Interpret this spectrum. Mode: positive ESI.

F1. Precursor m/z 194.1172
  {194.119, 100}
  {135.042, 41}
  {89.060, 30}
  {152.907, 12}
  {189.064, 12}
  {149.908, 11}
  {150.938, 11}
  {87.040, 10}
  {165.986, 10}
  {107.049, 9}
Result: Tentative composition C11H16NO2+. A better scan would help confirm this. It comes off at 11.1 min.

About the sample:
Sample origin: Homo sapiens
Mass spectrometer: maXis
Study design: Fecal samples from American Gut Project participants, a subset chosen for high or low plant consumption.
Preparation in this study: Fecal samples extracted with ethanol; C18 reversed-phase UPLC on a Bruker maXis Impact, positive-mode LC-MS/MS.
Material: feces
Method: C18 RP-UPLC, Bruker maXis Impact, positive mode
Extract: ethanol
Project: AGP high/low plant consumption subset
